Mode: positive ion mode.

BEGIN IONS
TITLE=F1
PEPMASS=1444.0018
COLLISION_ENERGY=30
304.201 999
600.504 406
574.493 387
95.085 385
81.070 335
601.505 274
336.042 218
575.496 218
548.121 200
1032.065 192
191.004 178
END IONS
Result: Low-mass fragments fit 95.085 C7H11+, 81.070 C6H9+. No confident formula. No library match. It comes off at 8.9 min.

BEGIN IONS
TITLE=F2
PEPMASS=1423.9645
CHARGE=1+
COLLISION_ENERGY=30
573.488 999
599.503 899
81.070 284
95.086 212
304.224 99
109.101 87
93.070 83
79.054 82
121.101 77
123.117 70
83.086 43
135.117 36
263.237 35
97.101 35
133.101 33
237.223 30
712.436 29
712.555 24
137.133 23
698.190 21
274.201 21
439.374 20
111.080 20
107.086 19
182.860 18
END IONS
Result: Ion formula C79H141O17P2+; adduct and structure open. Much of the strong signal is not assigned to this ion. It comes off at 8.9 min.

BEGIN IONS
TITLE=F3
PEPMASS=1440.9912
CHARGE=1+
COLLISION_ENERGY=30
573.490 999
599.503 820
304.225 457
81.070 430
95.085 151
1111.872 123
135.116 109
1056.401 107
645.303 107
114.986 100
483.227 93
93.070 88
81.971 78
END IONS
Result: Tentative composition C79H144NO17P2+. Much of the strong signal is not assigned to this ion. It comes off at 8.9 min.

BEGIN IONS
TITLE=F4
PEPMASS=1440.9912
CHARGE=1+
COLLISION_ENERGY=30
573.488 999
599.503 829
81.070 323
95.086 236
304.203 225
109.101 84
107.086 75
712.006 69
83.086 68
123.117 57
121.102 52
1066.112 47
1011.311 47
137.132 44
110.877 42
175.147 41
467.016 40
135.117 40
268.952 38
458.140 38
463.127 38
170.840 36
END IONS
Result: Tentative composition C79H144NO17P2+. Much of the strong signal is not assigned to this ion. It comes off at 8.9 min.

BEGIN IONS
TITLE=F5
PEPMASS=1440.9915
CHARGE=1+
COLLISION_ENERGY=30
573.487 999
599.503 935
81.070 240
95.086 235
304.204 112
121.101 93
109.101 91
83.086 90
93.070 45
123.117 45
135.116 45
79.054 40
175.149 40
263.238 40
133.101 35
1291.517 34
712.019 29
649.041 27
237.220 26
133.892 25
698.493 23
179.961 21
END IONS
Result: Tentative composition C79H144NO17P2+. Much of the strong signal is not assigned to this ion. It comes off at 8.8 min.

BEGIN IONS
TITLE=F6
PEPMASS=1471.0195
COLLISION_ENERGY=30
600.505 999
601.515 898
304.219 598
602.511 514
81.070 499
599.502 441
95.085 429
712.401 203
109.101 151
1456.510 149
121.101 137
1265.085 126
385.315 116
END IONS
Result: Low-mass fragments fit 121.101 C9H13+, 109.101 C8H13+, 95.085 C7H11+, 81.070 C6H9+. No confident formula. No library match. It comes off at 8.9 min.

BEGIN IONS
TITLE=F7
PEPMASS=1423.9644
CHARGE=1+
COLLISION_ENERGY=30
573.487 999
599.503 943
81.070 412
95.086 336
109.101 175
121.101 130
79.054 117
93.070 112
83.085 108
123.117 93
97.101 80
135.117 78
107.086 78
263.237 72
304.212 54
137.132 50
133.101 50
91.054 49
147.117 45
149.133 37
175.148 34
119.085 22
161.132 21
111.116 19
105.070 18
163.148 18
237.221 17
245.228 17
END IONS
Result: Ion formula C79H141O17P2+; adduct and structure open. Much of the strong signal is not assigned to this ion. It comes off at 8.9 min.

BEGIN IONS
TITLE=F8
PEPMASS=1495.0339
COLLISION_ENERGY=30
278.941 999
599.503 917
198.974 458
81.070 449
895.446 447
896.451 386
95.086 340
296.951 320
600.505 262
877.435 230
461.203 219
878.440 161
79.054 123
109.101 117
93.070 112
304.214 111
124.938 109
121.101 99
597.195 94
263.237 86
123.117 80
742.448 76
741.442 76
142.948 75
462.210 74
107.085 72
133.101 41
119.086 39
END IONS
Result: Tentative composition C83H148NO17P2+. What was isolated is the M+2 isotope of that ion. The spectrum may be mixed. It comes off at 8.9 min.

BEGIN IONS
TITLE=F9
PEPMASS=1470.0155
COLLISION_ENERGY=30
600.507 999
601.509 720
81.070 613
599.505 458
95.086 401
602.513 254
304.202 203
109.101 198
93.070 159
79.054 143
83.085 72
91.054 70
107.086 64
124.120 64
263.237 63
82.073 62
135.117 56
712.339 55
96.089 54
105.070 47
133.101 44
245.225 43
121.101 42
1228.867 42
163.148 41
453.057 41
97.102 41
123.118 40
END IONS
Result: Low-mass fragments fit 135.117 C10H15+, 109.101 C8H13+, 107.086 C8H11+, 95.086 C7H11+, 93.070 C7H9+, 91.054 C7H7+, 83.085 C6H11+, 81.070 C6H9+, 79.054 C6H7+. No confident formula. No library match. It comes off at 8.9 min.

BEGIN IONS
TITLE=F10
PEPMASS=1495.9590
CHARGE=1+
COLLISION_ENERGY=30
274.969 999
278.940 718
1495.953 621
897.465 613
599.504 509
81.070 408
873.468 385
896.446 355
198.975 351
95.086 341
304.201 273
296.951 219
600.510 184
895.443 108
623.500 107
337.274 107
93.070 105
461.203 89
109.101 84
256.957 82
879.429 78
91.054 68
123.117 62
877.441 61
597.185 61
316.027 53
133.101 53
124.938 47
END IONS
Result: Ion formula C83H142NaO17P2+; adduct and structure open. Another ion of the same compound would help confirm this. It comes off at 8.8 min.

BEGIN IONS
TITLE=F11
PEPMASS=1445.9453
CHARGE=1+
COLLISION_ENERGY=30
274.969 999 C3H10NaO9P2+
573.488 331
599.504 326
873.464 300
847.451 298
81.070 200 C6H9+
256.959 184 C3H8NaO8P2+
95.086 157 C7H11+
1445.938 129 C79H140NaO17P2+ precursor
176.993 97 C3H7NaO5P+
109.101 83 C8H13+
195.003 70 C3H9NaO6P+
121.101 67 C9H13+
123.117 63 C9H15+
93.070 59 C7H9+
79.054 53 C6H7+
135.117 53 C10H15+
107.086 51 C8H11+
83.086 47 C6H11+
97.101 45 C7H13+
263.237 43 C18H31O+
91.054 31
119.086 27
133.101 25
149.133 24
137.133 23
304.222 21
237.222 20
END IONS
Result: Ion C79H140NaO17P2+, likely [M+Na]+ of C79H140O17P2; structure open. It comes off at 8.8 min.

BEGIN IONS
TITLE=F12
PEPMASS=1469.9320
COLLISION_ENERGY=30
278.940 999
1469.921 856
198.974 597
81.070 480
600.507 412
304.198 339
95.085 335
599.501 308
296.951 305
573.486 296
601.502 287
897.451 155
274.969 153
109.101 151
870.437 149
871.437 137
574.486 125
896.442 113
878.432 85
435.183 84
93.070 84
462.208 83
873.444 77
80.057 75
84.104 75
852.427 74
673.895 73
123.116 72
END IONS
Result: Low-mass fragments fit 123.116 C9H15+, 109.101 C8H13+, 95.085 C7H11+, 93.070 C7H9+, 81.070 C6H9+. No confident formula. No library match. It comes off at 8.8 min.

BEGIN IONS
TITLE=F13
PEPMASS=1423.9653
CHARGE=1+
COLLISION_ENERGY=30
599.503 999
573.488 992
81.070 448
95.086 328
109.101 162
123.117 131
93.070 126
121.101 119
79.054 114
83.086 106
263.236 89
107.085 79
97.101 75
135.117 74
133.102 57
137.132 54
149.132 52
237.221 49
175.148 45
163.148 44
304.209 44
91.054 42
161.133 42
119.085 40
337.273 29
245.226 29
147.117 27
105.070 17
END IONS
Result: Ion formula C79H141O17P2+; adduct and structure open. Much of the strong signal is not assigned to this ion. It comes off at 8.8 min.

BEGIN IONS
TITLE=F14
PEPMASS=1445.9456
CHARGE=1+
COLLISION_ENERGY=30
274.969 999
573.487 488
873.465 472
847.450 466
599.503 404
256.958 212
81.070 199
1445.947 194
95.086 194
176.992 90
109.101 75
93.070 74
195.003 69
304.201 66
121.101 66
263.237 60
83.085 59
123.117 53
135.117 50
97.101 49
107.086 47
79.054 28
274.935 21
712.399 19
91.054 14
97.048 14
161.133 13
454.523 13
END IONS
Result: Ion C79H140NaO17P2+, likely [M+Na]+ of C79H140O17P2; structure open. Much of the strong signal is not assigned to this ion. It comes off at 8.9 min.

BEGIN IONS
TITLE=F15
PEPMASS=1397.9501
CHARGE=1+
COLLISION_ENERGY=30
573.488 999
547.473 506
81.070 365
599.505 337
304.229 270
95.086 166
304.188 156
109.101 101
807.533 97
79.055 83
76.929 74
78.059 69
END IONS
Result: Tentative composition C77H139O17P2+. Much of the strong signal is not assigned to this ion. It comes off at 8.8 min.

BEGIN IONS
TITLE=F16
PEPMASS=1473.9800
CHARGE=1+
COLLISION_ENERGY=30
599.501 999
81.070 556 C6H9+
623.505 539
95.085 467 C7H11+
304.215 346
337.273 235 C21H37O3+
91.054 220 C7H7+
93.070 116 C7H9+
79.054 111 C6H7+
109.101 109 C8H13+
121.101 105 C9H13+
119.085 104 C9H11+
712.392 97
133.101 72 C10H13+
1129.530 69
145.101 62 C11H13+
89.028 55
END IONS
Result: Ion formula C83H143O17P2+; adduct and structure open. It comes off at 8.8 min.

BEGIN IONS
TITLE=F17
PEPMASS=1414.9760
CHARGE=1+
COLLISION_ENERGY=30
304.213 999 C15H30NO5+
599.500 354
547.476 279
710.983 209
107.078 194
95.085 177 C7H11+
END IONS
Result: Tentative composition C77H142NO17P2+. It comes off at 8.8 min.

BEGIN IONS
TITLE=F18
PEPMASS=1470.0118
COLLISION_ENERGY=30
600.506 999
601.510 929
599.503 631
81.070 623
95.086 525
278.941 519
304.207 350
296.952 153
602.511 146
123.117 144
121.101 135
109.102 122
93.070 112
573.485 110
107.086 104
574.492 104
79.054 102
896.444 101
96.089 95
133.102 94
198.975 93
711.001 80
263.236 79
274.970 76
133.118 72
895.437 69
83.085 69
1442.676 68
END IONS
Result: Low-mass fragments fit 123.117 C9H15+, 121.101 C9H13+, 109.102 C8H13+, 107.086 C8H11+, 95.086 C7H11+, 93.070 C7H9+, 83.085 C6H11+, 81.070 C6H9+, 79.054 C6H7+. No confident formula. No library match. It comes off at 8.9 min.

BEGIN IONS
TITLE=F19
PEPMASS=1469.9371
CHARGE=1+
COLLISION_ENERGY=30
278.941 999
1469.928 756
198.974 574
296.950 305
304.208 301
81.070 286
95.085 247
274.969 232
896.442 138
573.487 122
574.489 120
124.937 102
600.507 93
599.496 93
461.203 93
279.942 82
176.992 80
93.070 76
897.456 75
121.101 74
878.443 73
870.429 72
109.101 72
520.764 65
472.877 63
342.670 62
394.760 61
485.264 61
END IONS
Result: Low-mass fragments fit 121.101 C9H13+, 109.101 C8H13+, 95.085 C7H11+, 93.070 C7H9+, 81.070 C6H9+. No confident formula. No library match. It comes off at 8.8 min.

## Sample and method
Source: Homo sapiens
Instrument: Thermo Q Exactive HF hybrid Orbitrap
Material: iPSC-derived cardiomyocytes
Genotype: HADHA mutant
Method: reversed phase C18, positive mode
Mass range: highmz
Time: 6 days
Treatment: fatty acid supplementation
Title: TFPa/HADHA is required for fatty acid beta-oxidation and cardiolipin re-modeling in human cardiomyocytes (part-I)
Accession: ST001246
